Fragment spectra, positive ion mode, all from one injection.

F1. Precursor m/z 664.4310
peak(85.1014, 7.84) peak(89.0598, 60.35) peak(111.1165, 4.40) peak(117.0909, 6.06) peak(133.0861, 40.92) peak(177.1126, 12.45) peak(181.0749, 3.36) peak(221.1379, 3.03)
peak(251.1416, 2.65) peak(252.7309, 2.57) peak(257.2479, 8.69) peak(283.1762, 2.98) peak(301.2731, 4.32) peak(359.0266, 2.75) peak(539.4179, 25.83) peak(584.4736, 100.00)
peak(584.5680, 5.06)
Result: Best ion formula, uncertain: C30H66NO12S+. Confidence 0.51. Eluted at 5.7 min.
Possible structures for C30H62O12S [M+NH4]+ (probability): CCCCCCCCCCCCOCCOCCOCCOCCOCCOCCOCCOCCOCCS(=O)(=O)O (in silico) (14%); other (86%)

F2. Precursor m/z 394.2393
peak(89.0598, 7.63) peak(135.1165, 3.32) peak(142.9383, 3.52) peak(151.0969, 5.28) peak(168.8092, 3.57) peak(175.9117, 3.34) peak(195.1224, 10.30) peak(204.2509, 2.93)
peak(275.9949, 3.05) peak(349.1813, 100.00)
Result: Losses from the precursor: C2H7N to 349.1813. Small ions: 151.0969 C6H15O4+, 89.0598 C4H9O2+. Eluted at 5.7 min.

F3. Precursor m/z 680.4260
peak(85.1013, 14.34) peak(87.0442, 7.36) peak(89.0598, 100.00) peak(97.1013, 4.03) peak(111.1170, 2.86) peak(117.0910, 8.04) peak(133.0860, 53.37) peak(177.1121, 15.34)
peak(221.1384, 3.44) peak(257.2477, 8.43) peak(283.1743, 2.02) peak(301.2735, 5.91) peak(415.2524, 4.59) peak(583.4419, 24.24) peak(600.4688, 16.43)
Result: Tentatively CCCCCCCCCCCCOCCOCCOCCOCCOCCOCCOCCOCCOCCOS(=O)(=O)O or a related isomer (C30H62O13S, [M+NH4]+). Class: Organic sulfuric acids and derivatives. Confidence 0.54. Eluted at 5.8 min.
Possible structures for C30H62O13S [M+NH4]+ (probability): CCCCCCCCCCCCOCCOCCOCCOCCOCCOCCOCCOCCOCCOS(=O)(=O)O (54%); other (46%)

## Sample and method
Instrument: Q Exactive
Study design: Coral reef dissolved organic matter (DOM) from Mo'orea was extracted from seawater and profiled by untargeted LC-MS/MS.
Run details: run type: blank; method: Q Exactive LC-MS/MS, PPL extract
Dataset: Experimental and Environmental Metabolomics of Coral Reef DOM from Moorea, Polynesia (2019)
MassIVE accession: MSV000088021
